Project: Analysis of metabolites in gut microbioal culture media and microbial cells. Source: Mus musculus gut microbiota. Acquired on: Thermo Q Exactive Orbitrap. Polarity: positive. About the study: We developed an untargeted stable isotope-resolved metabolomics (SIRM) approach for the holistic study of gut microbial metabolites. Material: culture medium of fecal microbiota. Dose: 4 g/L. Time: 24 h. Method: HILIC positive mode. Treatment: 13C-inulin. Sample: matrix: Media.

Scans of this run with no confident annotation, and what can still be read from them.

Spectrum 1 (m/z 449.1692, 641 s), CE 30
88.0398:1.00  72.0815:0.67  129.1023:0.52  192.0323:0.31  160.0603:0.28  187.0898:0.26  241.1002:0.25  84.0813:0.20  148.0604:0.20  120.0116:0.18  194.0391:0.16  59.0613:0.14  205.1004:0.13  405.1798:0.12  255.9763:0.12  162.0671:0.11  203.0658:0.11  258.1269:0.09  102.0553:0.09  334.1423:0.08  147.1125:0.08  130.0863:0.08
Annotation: Fragments with one fitting formula: 147.1125 C6H15N2O2+, 102.0553 C4H8NO2+, 88.0398 C3H6NO2+, 84.0813 C5H10N+, 72.0815 C4H10N+, 59.0613 C2H7N2+. Tentative formulas, best first: C17H29N4O8S+ 0.10. The spectrum may be mixed.

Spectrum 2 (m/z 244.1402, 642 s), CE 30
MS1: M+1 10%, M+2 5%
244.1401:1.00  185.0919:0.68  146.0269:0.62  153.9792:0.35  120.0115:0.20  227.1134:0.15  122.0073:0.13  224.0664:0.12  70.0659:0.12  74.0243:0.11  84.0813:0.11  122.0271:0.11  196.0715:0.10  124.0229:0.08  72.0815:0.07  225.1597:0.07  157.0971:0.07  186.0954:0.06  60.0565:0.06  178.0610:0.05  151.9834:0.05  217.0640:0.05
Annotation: Ion formula C9H18N5O3+; adduct and structure open. A better scan would help confirm this.

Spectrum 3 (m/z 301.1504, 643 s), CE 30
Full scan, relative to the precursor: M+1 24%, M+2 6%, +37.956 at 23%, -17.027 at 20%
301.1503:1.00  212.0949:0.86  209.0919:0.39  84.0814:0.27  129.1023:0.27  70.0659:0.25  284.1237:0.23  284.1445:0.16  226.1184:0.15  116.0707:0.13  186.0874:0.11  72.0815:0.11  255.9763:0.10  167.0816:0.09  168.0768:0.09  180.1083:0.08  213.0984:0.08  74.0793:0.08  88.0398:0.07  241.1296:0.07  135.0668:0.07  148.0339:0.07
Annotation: Ion formula probably C12H21N4O5+. Estimated probability 0.82.
Peak formulas, by exact mass: 301.1503 = precursor; 284.1237 = C12H18N3O5+ (NH3 lost); 241.1296 = C10H17N4O3+ (C2H4O2 lost); 226.1184 = C10H16N3O3+ (C2H5NO2 lost); 209.0919 = C10H13N2O3+ (C2H8N2O2 lost); 186.0874 = C7H12N3O3+; 168.0768 = C7H10N3O2+; 167.0816 = C8H11N2O2+; 135.0668 = C6H7N4+; 129.1023 = C6H13N2O+; 116.0707 = C5H10NO2+; 88.0398 = C3H6NO2+; 84.0814 = C5H10N+; 72.0815 = C4H10N+; 70.0659 = C4H8N+

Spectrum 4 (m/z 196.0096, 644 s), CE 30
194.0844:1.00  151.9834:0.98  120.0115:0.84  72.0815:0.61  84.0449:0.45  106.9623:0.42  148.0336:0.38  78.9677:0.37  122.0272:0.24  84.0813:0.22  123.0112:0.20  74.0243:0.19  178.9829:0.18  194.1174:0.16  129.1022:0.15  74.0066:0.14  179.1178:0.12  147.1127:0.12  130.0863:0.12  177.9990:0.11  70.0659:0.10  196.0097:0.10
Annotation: C5H10NO3S2+; most likely C5H9NO3S2 as [M+H]+. No structure assigned. Class: Carboxylic acids and derivatives. Estimated probability 0.82. The spectrum may be mixed.
Peak formulas, by exact mass: 196.0097 = precursor; 178.9829 = C5H7O3S2+ (NH3 lost); 177.9990 = C5H8NO2S2+ (H2O lost); 151.9834 = C3H6NO2S2+ (C2H4O lost); 123.0112 = C3H7O3S+ (C2H3NS lost); 122.0272 = C3H8NO2S+ (C2H2OS lost); 120.0115 = C3H6NO2S+ (C2H4OS lost); 106.9623 = C2H3OS2+ (C3H7NO2 lost); 84.0813 = C5H10N+; 84.0449 = C4H6NO+; 78.9677 = CH3S2+; 74.0243 = C2H4NO2+; 74.0066 = C2H4NS+; 72.0815 = C4H10N+; 70.0659 = C4H8N+
Ranked candidates for C5H9NO3S2 [M+H]+: NC(CSSCC=O)C(=O)O (in silico) 0.10; other 0.90

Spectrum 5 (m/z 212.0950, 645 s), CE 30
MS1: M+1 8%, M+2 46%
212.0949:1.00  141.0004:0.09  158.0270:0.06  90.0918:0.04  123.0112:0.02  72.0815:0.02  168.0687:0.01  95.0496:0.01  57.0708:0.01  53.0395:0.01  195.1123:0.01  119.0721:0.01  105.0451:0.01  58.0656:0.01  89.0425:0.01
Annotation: Ion formula probably C7H18NO4S+.

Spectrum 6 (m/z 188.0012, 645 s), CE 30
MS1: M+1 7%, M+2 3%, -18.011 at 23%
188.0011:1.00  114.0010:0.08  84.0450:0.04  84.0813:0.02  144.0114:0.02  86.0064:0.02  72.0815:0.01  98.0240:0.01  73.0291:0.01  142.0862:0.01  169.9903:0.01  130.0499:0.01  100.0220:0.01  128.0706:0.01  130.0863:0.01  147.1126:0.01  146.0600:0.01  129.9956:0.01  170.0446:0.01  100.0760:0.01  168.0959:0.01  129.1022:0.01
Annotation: Ion formula probably C6H6NO4S+. Estimated probability 0.65.
Peak formulas, by exact mass: 188.0011 = precursor; 169.9903 = C6H4NO3S+ (H2O lost); 144.0114 = C5H6NO2S+ (CO2 lost); 129.9956 = C4H4NO2S+ (C2H2O2 lost); 114.0010 = C4H4NOS+ (C2H2O3 lost); 100.0220 = C4H6NS+ (C2O4 lost); 98.0240 = C4H4NO2+ (C2H2O2S lost); 86.0064 = C3H4NS+; 84.0450 = C4H6NO+; 73.0291 = C3H5O2+

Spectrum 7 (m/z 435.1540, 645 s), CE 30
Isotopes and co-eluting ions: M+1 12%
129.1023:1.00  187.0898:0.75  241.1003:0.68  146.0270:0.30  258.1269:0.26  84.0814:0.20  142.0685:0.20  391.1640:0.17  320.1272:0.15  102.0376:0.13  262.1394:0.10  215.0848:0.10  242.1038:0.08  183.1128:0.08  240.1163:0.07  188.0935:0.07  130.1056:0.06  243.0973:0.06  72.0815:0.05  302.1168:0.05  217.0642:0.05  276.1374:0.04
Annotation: Losses from the precursor: CO2 to 391.1640. Fragments with one fitting formula: 84.0814 C5H10N+, 72.0815 C4H10N+. Tentative formulas, best first: C16H27N4O8S+ 0.12.

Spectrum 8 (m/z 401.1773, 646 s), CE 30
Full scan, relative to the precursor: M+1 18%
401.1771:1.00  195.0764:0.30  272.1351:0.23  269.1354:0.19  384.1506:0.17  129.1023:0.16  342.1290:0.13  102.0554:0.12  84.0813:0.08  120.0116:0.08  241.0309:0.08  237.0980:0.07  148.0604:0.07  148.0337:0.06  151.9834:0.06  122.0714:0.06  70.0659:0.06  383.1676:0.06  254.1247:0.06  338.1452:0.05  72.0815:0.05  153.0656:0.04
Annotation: Losses from the precursor: NH3 to 384.1506, H2O to 383.1676, C5H7NO3 to 272.1351, C5H8O4 to 269.1354. Tentative formulas, best first: C15H25N6O7+ 0.59. If right, neutral C15H24N6O7, [M+H]+. If C15H25N6O7+: assigned ions: 384.1506 C15H22N5O7+, 383.1676 C15H23N6O6+, 338.1452 C14H20N5O5+, 272.1351 C10H18N5O4+, 241.0309 C6H5N6O5+, 195.0764 C9H11N2O3+, 153.0656 C7H9N2O2+, 151.9834 C2H2NO7+, 148.0604 C5H10NO4+, 129.1023 C6H13N2O+, 122.0714 C6H8N3+, 102.0554 C4H8NO2+, 84.0813 C5H10N+, 72.0815 C4H10N+, 70.0659 C4H8N+.

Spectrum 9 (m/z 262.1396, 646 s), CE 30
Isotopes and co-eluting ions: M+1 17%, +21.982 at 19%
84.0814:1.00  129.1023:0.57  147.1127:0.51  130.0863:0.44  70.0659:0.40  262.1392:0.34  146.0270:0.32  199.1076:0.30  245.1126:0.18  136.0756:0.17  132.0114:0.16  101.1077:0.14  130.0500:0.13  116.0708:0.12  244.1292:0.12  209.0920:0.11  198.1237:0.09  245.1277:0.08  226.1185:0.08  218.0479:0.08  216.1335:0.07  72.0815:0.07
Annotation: C10H20N3O5+; most likely C10H19N3O5 as [M+H]+. No structure assigned. A better scan would help confirm this. Estimated probability 0.92.
Peak formulas, by exact mass: 262.1392 = precursor; 245.1126 = C10H17N2O5+ (NH3 lost); 244.1292 = C10H18N3O4+ (H2O lost); 226.1185 = C10H16N3O3+ (2 H2O lost); 209.0920 = C10H13N2O3+ (2 H2O + NH3 lost); 199.1076 = C9H15N2O3+ (CH5NO2 lost); 198.1237 = C9H16N3O2+ (CH2O2 + H2O lost); 147.1127 = C6H15N2O2+; 136.0756 = C8H10NO+; 130.0863 = C6H12NO2+; 130.0500 = C5H8NO3+; 129.1023 = C6H13N2O+; 116.0708 = C5H10NO2+; 101.1077 = C5H13N2+; 84.0814 = C5H10N+; 72.0815 = C4H10N+; 70.0659 = C4H8N+

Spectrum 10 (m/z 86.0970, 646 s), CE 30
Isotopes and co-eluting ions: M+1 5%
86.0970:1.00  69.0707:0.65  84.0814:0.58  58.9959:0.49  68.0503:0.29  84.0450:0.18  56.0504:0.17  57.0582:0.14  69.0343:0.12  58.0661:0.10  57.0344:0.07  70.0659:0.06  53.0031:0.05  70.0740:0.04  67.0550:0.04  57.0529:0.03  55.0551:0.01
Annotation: C5H12N+; most likely C5H11N as [M+H]+. No structure assigned.

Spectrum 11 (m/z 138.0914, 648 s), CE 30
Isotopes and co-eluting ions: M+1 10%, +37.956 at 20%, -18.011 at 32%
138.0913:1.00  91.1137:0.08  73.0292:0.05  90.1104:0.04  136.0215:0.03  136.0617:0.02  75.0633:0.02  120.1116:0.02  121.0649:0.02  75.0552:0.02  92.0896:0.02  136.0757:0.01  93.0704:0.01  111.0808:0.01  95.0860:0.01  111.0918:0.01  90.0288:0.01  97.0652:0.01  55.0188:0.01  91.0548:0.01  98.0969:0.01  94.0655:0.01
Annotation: C8H12NO+; most likely C8H11NO as [M+H]+. No structure assigned.

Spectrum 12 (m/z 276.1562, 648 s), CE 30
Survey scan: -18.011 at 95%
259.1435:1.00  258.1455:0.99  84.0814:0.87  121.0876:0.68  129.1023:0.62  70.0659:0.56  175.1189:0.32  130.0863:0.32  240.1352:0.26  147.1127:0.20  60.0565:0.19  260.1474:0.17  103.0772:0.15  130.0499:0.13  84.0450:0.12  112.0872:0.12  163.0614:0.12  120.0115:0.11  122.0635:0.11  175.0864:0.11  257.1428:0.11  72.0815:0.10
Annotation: C11H22N3O5+; most likely C11H21N3O5 as [M+H]+. No structure assigned. Estimated probability 0.93.
Peak formulas, by exact mass: 258.1455 = C11H20N3O4+ (H2O lost); 240.1352 = C11H18N3O3+ (2 H2O lost); 175.0864 = C10H11N2O+; 147.1127 = C6H15N2O2+; 130.0863 = C6H12NO2+; 130.0499 = C5H8NO3+; 129.1023 = C6H13N2O+; 112.0872 = C5H10N3+; 84.0814 = C5H10N+; 84.0450 = C4H6NO+; 72.0815 = C4H10N+; 70.0659 = C4H8N+
Ranked candidates for C11H21N3O5 [M+H]+: gamma-Glutamyllysine, NCCCCC(NC(=O)CCC(N)C(=O)O)C(=O)O 0.18; lysylglutamic acid, NCCCCC(N)C(=O)NC(CCC(=O)O)C(=O)O 0.10; other 0.72

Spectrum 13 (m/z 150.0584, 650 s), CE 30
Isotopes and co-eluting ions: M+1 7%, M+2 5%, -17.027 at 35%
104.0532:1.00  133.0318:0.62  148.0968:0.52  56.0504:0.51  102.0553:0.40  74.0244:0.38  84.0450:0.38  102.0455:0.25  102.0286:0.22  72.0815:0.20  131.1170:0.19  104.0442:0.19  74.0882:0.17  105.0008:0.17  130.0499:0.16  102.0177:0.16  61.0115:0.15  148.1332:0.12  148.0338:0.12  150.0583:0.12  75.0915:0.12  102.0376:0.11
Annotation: Tentatively Methionine, CSCCC(N)C(=O)O (C5H11NO2S, [M+H]+). Estimated probability 0.57.
Peak formulas, by exact mass: 150.0583 = precursor; 133.0318 = C5H9O2S+ (NH3 lost); 105.0008 = C3H5O2S+ (C2H7N lost); 104.0532 = C4H10NS+ (CH2O2 lost); 102.0553 = C4H8NO2+ (CH4S lost); 102.0376 = C4H8NS+ (CH4O2 lost); 84.0450 = C4H6NO+ (CH6OS lost); 74.0244 = C2H4NO2+ (C3H8S lost); 72.0815 = C4H10N+ (CH2O2S lost); 61.0115 = C2H5S+ (C3H7NO2 lost); 56.0504 = C3H6N+ (C2H6O2S lost)
Ranked candidates for C5H11NO2S [M+H]+: Methionine, CSCCC(N)C(=O)O 0.57; Ethyl L-cysteinate, CCOC(=O)C(N)CS 0.03; other 0.40

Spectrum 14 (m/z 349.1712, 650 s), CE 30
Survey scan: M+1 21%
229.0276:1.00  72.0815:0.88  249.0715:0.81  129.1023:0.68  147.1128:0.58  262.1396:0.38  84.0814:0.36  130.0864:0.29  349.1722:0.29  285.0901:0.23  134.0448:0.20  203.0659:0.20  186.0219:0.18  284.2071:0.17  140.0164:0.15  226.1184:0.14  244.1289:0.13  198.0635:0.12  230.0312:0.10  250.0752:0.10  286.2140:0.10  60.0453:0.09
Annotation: Ion formula C13H25N4O7+; adduct and structure open. A better scan would help confirm this. Estimated probability 0.98.
Peak formulas, by exact mass: 349.1722 = precursor; 262.1396 = C10H20N3O5+ (C3H5NO2 lost); 249.0715 = C8H13N2O7+; 244.1289 = C10H18N3O4+; 226.1184 = C10H16N3O3+; 203.0659 = C7H11N2O5+; 198.0635 = C8H10N2O4+•; 147.1128 = C6H15N2O2+; 134.0448 = C4H8NO4+; 130.0864 = C6H12NO2+; 129.1023 = C6H13N2O+; 84.0814 = C5H10N+; 72.0815 = C4H10N+; 60.0453 = C2H6NO+

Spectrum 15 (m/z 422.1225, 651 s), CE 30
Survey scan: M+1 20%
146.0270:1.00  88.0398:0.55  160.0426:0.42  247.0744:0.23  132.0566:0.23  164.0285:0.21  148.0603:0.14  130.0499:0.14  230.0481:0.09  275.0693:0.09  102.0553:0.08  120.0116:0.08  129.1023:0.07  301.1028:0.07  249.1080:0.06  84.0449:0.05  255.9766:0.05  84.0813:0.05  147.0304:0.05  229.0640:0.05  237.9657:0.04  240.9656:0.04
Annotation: Tentative formulas, best first: C15H24N3O9S+ 0.54. If right, neutral C15H23N3O9S, [M+H]+. If C15H24N3O9S+: main product ions: 301.1028 C12H17N2O7+, 275.0693 C10H15N2O5S+, 255.9766 C5H6NO9S+, 249.1080 C9H17N2O6+, 247.0744 C9H15N2O4S+, 240.9656 C5H5O9S+, 237.9657 C5H4NO8S+, 230.0481 C9H12NO4S+, 229.0640 C9H13N2O3S+, 164.0285 C7H6N3S+, 160.0426 C6H10NO2S+, 148.0603 C5H10NO4+, 146.0270 C5H8NO2S+, 132.0566 C7H6N3+, 130.0499 C5H8NO3+, 129.1023 C6H13N2O+, 120.0116 C3H6NO2S+, 102.0553 C4H8NO2+, 88.0398 C3H6NO2+, 84.0813 C5H10N+, 84.0449 C4H6NO+.
